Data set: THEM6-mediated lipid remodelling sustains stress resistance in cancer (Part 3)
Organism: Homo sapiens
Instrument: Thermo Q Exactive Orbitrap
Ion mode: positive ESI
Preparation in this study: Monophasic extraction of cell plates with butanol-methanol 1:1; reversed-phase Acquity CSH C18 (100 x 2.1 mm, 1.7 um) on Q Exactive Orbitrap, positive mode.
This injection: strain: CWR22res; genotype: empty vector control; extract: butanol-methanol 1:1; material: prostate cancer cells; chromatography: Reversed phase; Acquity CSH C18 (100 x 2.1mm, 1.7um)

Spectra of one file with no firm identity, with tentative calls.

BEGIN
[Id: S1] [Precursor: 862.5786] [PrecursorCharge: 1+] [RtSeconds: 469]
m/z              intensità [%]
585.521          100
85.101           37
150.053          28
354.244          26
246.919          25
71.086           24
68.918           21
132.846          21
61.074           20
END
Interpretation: No annotation.

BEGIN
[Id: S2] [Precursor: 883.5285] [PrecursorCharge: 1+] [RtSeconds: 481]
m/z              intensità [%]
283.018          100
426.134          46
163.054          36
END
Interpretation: Fragment formulas: 283.018 C6H13NaO9P+, 163.054 C13H7+. Tentatively the lipid PI 36:3 (C45H81O13P, [M+Na]+). Estimated probability 0.67.

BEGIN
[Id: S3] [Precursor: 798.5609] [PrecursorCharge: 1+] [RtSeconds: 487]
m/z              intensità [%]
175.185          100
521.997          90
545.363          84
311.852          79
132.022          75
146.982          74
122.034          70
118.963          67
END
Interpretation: Ion formula probably C42H82NNaO9P+. Much of the strong signal is not assigned to this ion.

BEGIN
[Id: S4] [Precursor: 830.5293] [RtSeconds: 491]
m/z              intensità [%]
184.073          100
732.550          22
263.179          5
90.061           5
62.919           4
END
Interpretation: Mass differences fit H3PO4 to 732.550. Assigned ions: 732.550 C45H75NNaO5+, 263.179 C20H23+. Ion formula probably C45H78NNaO9P+. Estimated probability 0.54.

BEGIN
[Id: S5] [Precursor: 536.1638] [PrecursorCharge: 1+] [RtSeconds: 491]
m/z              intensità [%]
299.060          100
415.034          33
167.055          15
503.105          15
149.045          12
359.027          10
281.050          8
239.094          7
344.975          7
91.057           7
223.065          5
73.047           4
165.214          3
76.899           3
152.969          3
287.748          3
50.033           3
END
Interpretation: Likely siloxane background ion. Estimated probability 0.95.

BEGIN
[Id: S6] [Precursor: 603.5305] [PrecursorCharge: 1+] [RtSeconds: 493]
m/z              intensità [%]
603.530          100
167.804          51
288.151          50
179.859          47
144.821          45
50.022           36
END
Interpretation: Likely inorganic or metal-containing ion. Estimated probability 0.65.

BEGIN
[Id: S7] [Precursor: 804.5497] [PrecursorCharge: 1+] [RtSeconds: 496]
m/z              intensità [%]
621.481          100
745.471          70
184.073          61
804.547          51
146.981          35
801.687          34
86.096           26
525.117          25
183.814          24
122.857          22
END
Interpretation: Fragments: 146.981 C2H5NaO4P+, 86.096 C5H12N+. Ion formula probably C44H80NNaO8P+. Class: Glycerophospholipids. Estimated probability 0.62.

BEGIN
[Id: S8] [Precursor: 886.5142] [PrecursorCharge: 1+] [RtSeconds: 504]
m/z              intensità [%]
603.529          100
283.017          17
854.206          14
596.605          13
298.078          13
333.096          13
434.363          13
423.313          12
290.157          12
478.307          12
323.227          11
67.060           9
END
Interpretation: Main product ions: 478.307 C34H40NO+, 333.096 C17H17O7+. Ion formula probably C45H76NO16+.

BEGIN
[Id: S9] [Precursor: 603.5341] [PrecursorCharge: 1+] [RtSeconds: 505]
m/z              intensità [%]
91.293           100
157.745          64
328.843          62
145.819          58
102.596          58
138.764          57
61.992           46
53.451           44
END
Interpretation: Ion formula probably C39H71O4+. Much of the strong signal is not assigned to this ion.

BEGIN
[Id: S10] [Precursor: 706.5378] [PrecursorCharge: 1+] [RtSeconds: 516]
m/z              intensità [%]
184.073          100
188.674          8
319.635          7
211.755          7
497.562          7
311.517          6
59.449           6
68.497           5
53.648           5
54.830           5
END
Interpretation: Ion C38H77NO8P+, likely [M+H]+ of C38H76NO8P; structure open. Class: Glycerophospholipids. Estimated probability 0.91.

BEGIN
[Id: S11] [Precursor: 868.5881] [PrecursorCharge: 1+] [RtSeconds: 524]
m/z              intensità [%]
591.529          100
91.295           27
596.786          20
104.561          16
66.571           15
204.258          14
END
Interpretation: Ion formula probably C44H87NO13P+. A better scan would help confirm this.

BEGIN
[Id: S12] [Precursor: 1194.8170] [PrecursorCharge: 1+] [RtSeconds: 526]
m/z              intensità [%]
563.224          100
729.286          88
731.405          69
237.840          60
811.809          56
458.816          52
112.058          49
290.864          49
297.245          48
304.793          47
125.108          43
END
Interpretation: Ion formula probably C73H112NO12+. Much of the strong signal is not assigned to this ion.

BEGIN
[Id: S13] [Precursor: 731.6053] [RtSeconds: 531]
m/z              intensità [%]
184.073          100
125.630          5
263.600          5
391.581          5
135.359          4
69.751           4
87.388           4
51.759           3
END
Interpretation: The ion is C41H84N2O6P+. Class: Sphingolipids. A better scan would help confirm this. Estimated probability 0.96.

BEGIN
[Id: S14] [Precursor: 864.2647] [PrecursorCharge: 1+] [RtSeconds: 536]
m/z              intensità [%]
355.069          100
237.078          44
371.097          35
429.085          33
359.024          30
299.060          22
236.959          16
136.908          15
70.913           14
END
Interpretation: Likely siloxane background ion. Estimated probability 0.95.

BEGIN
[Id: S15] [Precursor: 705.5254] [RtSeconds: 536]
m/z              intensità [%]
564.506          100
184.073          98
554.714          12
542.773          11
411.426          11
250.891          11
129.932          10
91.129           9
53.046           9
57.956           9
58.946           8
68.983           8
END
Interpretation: Mass differences fit C2H8NO4P to 564.506. Ion formula probably C38H75NO8P+. The selected precursor is its M+1 isotope peak.

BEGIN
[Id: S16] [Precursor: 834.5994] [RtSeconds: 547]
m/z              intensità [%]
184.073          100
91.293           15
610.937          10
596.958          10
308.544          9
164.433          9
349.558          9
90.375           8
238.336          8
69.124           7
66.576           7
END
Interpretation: Ion C48H85NO8P+, likely [M+H]+ of C48H84NO8P; structure open. Class: Glycerophospholipids. Estimated probability 0.92.
